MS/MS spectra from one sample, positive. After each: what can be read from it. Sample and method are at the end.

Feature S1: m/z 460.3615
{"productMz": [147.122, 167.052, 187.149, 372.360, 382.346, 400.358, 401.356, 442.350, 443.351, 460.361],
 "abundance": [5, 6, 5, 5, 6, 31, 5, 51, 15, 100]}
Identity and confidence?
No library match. Formula candidates: C32H46NO+ (54% of fragment height). If C32H46NO+: peaks explained: 442.350 C32H44N+, 187.149 C14H19+. Neutral losses: H2O to 442.350. Observed at 10.0 min.

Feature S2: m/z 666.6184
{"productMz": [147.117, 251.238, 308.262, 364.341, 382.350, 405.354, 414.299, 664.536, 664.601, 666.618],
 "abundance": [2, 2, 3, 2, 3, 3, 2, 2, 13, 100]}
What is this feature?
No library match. No confident formula. Observed at 10.3 min.

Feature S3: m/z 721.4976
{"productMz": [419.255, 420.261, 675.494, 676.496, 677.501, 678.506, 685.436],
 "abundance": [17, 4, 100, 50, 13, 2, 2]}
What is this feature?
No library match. Formula candidates: C47H65N2O4+ (85% of fragment height). Neutral losses: CH2O2 to 675.494. Observed at 10.8 min.

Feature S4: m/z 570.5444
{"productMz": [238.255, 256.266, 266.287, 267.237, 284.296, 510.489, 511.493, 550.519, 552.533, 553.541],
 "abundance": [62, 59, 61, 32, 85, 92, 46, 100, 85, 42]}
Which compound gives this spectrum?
Tentative composition C35H72NO4+. Observed at 10.3 min.

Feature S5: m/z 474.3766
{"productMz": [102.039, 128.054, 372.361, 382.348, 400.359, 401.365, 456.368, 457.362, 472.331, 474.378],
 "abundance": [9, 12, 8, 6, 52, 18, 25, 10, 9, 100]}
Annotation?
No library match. No confident formula. Neutral losses: H2O to 456.368. Observed at 10.6 min.

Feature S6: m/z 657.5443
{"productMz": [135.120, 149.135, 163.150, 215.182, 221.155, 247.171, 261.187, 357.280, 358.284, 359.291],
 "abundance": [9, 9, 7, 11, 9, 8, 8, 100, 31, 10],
 "ann": ["", "", "C12H19+", "C16H23+", "C14H21O2+", "C16H23O2+", "C17H25O2+", "C24H37O2+", "", ""]}
Identity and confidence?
Likely formula C42H72O5 ([M+H]+, ion C42H73O5+). Observed at 10.4 min.
Structure candidates for C42H72O5 [M+H]+, most likely first: CCCCCCCCC=CCCCCCCCC(=O)OC1CCC2(C)C(CCC3C2CC(O)C2(C)C(C(C)CCC(=O)O)CCC32)C1: 30% | CCCCCCCCC=CCCCCCCCC(=O)OC1CCC2(C)C(C1)CC(O)C1C2CCC2(C)C(C(C)CCC(=O)O)CCC12 (in silico): 7% | other: 63%

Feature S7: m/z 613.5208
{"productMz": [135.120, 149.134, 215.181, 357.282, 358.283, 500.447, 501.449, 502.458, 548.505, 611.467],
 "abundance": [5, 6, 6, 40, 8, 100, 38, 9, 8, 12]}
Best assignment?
Tentative composition C40H69O4+. Much of the strong signal is not assigned to this ion. Observed at 10.4 min.

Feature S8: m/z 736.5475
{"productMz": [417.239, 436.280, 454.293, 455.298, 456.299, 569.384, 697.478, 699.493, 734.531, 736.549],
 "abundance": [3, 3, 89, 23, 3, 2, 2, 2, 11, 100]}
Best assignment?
Tentative composition C44H75NNaO6+. A better scan would help confirm this. Observed at 9.9 min.

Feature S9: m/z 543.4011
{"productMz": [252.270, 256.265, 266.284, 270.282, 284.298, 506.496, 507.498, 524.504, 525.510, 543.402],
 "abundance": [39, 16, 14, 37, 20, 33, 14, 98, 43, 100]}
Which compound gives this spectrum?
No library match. No confident formula. Observed at 9.7 min.

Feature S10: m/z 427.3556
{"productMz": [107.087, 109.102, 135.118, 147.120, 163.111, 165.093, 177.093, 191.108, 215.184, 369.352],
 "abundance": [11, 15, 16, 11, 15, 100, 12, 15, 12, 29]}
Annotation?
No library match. Formula candidates: C24H47N2O4+ (78% of fragment height). If right, neutral C24H46N2O4, [M+H]+. If C24H47N2O4+: fragments: 369.352 C22H45N2O2+, 191.108 C12H15O2+, 177.093 C11H13O2+, 165.093 C10H13O2+, 135.118 C10H15+, 109.102 C8H13+, 107.087 C8H11+. Observed at 10.3 min.

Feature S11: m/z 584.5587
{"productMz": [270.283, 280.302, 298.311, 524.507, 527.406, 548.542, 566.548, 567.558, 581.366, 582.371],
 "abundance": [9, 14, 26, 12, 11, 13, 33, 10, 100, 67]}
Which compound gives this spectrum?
Composition C36H74NO4+; not identified further. Much of the strong signal is not assigned to this ion. Observed at 10.6 min.

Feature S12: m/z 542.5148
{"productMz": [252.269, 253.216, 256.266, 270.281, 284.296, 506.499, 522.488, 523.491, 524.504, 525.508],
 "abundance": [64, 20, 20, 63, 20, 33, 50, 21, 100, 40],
 "ann": ["C17H34N+", "", "C16H34NO+", "C17H36NO+", "C18H38NO+", "C33H64NO2+", "", "", "", ""]}
Which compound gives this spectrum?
Composition C33H68NO4+; not identified further. Class: Sphingolipids. Observed at 9.8 min.

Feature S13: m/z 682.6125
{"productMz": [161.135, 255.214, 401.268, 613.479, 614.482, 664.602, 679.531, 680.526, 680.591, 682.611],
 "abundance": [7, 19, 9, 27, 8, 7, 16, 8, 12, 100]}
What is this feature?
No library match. No confident formula. Neutral losses: H2O to 664.602. Small ions: 161.135 C12H17+. Observed at 10.7 min.

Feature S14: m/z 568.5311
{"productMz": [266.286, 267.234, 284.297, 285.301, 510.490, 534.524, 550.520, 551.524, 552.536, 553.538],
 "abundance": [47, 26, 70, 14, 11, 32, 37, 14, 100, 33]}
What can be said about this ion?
Composition C35H70NO4+; not identified further. Observed at 10.2 min.

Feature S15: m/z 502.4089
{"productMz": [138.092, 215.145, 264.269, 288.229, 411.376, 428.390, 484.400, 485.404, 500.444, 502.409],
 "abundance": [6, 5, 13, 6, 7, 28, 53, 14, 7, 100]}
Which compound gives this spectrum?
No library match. Formula candidates: C35H52NO+ (69% of fragment height). If C35H52NO+: fragments: 484.400 C35H50N+, 264.269 C18H34N+, 215.145 C15H19O+, 138.092 C8H12NO+. Neutral losses: H2O to 484.400. Observed at 10.2 min.

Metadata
Source: Homo sapiens
Acquired on: maXis
Preparation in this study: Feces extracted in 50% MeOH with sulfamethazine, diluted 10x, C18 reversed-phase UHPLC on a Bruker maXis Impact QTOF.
Method: C18 RP-UHPLC, Bruker maXis Impact
Clinical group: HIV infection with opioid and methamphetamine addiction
Extract: 50% methanol
Treatment: no buffer
Material: feces
Data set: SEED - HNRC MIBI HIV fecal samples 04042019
Tags: CMI, SEED, HIV, fecal, Human
Repository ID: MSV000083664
